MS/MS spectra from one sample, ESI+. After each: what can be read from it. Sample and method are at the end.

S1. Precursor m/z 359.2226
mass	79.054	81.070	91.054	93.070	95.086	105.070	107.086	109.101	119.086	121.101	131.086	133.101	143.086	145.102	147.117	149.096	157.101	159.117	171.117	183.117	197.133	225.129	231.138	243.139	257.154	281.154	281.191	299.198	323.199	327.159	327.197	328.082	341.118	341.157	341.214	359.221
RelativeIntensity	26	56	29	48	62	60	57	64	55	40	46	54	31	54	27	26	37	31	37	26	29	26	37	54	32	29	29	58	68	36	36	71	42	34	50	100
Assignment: Composition C22H31O4+; not identified further. It comes off at 10.2 min.
Peak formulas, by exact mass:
359.221 = C22H31O4+ (precursor)
327.197 = C21H27O3+ (loss of CH4O)
281.191 = C20H25O+ (loss of C2H6O3)
281.154 = C19H21O2+ (loss of C3H10O2)
257.154 = C17H21O2+ (loss of C5H10O2)
243.139 = C16H19O2+ (loss of C6H12O2)
231.138 = C15H19O2+ (loss of C7H12O2)
197.133 = C15H17+ (loss of C7H14O4)
183.117 = C14H15+ (loss of C8H16O4)
171.117 = C13H15+ (loss of C9H16O4)
159.117 = C12H15+
157.101 = C12H13+
149.096 = C10H13O+
147.117 = C11H15+
145.102 = C11H13+
143.086 = C11H11+
133.101 = C10H13+
131.086 = C10H11+
121.101 = C9H13+
119.086 = C9H11+
109.101 = C8H13+
107.086 = C8H11+
105.070 = C8H9+
95.086 = C7H11+
93.070 = C7H9+
91.054 = C7H7+
81.070 = C6H9+
79.054 = C6H7+
Structure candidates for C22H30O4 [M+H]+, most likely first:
Canrenoic acid, CC12CCC(=O)C=C1C=CC1C2CCC2(C)C1CCC2(O)CCC(=O)O, p=14%
not listed, p=86%

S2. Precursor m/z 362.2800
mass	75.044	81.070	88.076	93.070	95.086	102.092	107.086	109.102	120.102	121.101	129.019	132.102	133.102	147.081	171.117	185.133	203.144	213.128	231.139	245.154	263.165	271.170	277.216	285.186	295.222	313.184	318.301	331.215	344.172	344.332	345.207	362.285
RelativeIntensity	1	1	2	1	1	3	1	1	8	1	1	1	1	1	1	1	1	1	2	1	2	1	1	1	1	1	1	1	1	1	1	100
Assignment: Fragments with one fitting formula: 171.117 C13H15+, 133.102 C10H13+, 132.102 C6H14NO2+, 129.019 C5H5O4+, 121.101 C9H13+, 120.102 C5H14NO2+, 109.102 C8H13+, 107.086 C8H11+, 102.092 C5H12NO+, 95.086 C7H11+, 93.070 C7H9+, 88.076 C4H10NO+, 81.070 C6H9+, 75.044 C3H7O2+. Tentative formulas, best first: C21H36N3O2+ (score 0.29, explains 78%). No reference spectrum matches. It comes off at 10.2 min.

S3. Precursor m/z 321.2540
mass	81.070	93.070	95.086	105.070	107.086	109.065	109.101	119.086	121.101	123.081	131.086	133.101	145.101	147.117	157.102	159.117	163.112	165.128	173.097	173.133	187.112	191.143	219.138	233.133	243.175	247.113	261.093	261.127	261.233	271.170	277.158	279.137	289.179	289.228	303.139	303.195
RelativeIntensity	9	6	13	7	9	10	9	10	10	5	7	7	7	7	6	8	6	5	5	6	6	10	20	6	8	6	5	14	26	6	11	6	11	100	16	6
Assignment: Mass differences fit CH4O to 289.228, C2H4O2 to 261.233. Fragments with one fitting formula: 173.133 C13H17+, 165.128 C11H17O+, 163.112 C11H15O+, 159.117 C12H15+, 157.102 C12H13+, 147.117 C11H15+, 145.101 C11H13+, 133.101 C10H13+, 131.086 C10H11+, 123.081 C8H11O+, 121.101 C9H13+, 119.086 C9H11+, 109.101 C8H13+, 109.065 C7H9O+, 107.086 C8H11+, 105.070 C8H9+, 95.086 C7H11+, 93.070 C7H9+, 81.070 C6H9+. Tentative formulas, best first: C19H33N2O2+ (score 0.33, explains 80%). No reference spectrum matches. It comes off at 10.0 min.

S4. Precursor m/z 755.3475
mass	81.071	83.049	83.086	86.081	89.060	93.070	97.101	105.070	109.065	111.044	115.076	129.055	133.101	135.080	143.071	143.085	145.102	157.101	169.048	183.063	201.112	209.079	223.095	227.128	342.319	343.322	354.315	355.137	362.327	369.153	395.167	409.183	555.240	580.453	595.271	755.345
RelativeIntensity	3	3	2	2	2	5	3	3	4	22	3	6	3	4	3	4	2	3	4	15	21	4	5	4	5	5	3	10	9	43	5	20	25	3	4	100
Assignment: Ion C35H56NaO16+, likely [M+Na]+ of C35H56O16; structure open. It comes off at 10.3 min.
Peak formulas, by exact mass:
755.345 = C35H56NaO16+ (precursor)
595.271 = C28H44NaO12+ (loss of C7H12O4)
555.240 = C25H40NaO12+
409.183 = C19H30NaO8+
395.167 = C18H28NaO8+
369.153 = C16H26NaO8+
355.137 = C15H24NaO8+
343.322 = C21H43O3+
227.128 = C12H19O4+
223.095 = C10H16NaO4+
209.079 = C9H14NaO4+
201.112 = C10H17O4+
183.063 = C7H12NaO4+
169.048 = C6H10NaO4+
157.101 = C12H13+
145.102 = C11H13+
143.085 = C11H11+
143.071 = C7H11O3+
135.080 = C9H11O+
133.101 = C10H13+
129.055 = C6H9O3+
115.076 = C6H11O2+
111.044 = C6H7O2+
109.065 = C7H9O+
105.070 = C8H9+
97.101 = C7H13+
93.070 = C7H9+
89.060 = C4H9O2+
83.086 = C6H11+
83.049 = C5H7O+
81.071 = C6H9+

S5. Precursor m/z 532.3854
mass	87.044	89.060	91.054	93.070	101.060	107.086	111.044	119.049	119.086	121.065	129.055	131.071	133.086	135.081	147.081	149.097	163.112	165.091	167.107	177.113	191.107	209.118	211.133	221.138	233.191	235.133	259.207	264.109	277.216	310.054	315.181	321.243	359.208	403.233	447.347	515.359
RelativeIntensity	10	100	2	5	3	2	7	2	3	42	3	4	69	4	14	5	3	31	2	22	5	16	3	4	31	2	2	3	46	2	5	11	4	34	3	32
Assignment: Likely CC(C)(C)CC(C)(C)c1ccc(OCCOCCOCCOCCOCCOCCOCCO)cc1 (C28H50O8, [M+NH4]+). It comes off at 10.4 min.
Peak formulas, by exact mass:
515.359 = C28H51O8+ (loss of NH3)
403.233 = C20H35O8+ (loss of C8H19N)
315.181 = C16H27O6+
277.216 = C18H29O2+
233.191 = C16H25O+
209.118 = C12H17O3+
191.107 = C12H15O2+
165.091 = C10H13O2+
149.097 = C10H13O+
147.081 = C10H11O+
121.065 = C8H9O+
111.044 = C6H7O2+
93.070 = C7H9+
87.044 = C4H7O2+
Structure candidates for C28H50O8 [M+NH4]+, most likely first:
CC(C)(C)CC(C)(C)c1ccc(OCCOCCOCCOCCOCCOCCOCCO)cc1, p=74%
not listed, p=26%

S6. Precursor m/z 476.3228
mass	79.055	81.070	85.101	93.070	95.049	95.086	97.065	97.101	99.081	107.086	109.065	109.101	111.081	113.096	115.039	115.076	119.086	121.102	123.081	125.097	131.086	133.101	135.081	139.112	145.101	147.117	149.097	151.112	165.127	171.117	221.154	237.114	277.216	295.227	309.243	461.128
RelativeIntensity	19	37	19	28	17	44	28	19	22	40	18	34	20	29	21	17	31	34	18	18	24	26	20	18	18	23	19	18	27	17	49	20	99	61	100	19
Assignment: Tentative composition C24H46NO8+. Another ion of the same compound would help confirm this. It comes off at 10.4 min.
Peak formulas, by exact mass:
309.243 = C19H33O3+ (loss of C5H13NO5)
295.227 = C18H31O3+ (loss of C6H15NO5)
221.154 = C14H21O2+
171.117 = C13H15+
165.127 = C11H17O+
151.112 = C10H15O+
149.097 = C10H13O+
147.117 = C11H15+
145.101 = C11H13+
139.112 = C9H15O+
135.081 = C9H11O+
133.101 = C10H13+
131.086 = C10H11+
125.097 = C8H13O+
123.081 = C8H11O+
121.102 = C9H13+
119.086 = C9H11+
115.076 = C6H11O2+
115.039 = C5H7O3+
113.096 = C7H13O+
111.081 = C7H11O+
109.101 = C8H13+
109.065 = C7H9O+
107.086 = C8H11+
99.081 = C6H11O+
97.101 = C7H13+
97.065 = C6H9O+
95.086 = C7H11+
95.049 = C6H7O+
93.070 = C7H9+
85.101 = C6H13+
81.070 = C6H9+
79.055 = C6H7+

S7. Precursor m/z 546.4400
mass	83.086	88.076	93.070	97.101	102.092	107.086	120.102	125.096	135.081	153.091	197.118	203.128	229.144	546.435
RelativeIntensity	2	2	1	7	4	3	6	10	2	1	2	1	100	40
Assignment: Fragments with one fitting formula: 125.096 C8H13O+, 120.102 C5H14NO2+, 97.101 C7H13+. Formula: undetermined. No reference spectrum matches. It comes off at 10.3 min.

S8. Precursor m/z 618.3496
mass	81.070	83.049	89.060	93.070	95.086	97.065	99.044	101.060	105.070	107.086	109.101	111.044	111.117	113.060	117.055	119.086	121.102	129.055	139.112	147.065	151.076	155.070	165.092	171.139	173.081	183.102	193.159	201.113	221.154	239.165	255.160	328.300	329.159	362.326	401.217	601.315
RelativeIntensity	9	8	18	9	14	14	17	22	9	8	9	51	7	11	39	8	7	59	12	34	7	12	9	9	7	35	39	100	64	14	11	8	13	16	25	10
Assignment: [M+NH4]+ of C30H48O12; probably (AA-BD)3 cyclic, O=C1CCCCC(=O)OCCCCOC(=O)CCCCC(=O)OCCCCOC(=O)CCCCC(=O)OCCCCO1 or a near isomer. It comes off at 10.2 min.
Peak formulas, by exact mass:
401.217 = C20H33O8+
362.326 = C20H44NO4+
329.159 = C16H25O7+
328.300 = C23H38N+
255.160 = C14H23O4+
239.165 = C14H23O3+
221.154 = C14H21O2+
201.113 = C10H17O4+
193.159 = C13H21O+
183.102 = C10H15O3+
173.081 = C8H13O4+
171.139 = C10H19O2+
165.092 = C10H13O2+
155.070 = C8H11O3+
151.076 = C9H11O2+
147.065 = C6H11O4+
139.112 = C9H15O+
129.055 = C6H9O3+
121.102 = C9H13+
119.086 = C9H11+
117.055 = C5H9O3+
113.060 = C6H9O2+
111.117 = C8H15+
111.044 = C6H7O2+
109.101 = C8H13+
107.086 = C8H11+
105.070 = C8H9+
101.060 = C5H9O2+
99.044 = C5H7O2+
97.065 = C6H9O+
95.086 = C7H11+
93.070 = C7H9+
89.060 = C4H9O2+
83.049 = C5H7O+
81.070 = C6H9+
Structure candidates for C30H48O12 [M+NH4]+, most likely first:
(AA-BD)3 cyclic, O=C1CCCCC(=O)OCCCCOC(=O)CCCCC(=O)OCCCCOC(=O)CCCCC(=O)OCCCCO1, p=16%
not listed, p=84%

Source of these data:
Source given for the study: environmental samples
Instrument: Q Exactive
Preparation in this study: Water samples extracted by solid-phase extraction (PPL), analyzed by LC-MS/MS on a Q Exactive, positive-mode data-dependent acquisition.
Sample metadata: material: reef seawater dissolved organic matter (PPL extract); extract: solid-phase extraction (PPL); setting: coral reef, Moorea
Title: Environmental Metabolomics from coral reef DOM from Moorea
Tags: DOM, Coral Reef, Moorea, Diossolved Organic Matter, Environmental Metabolomics
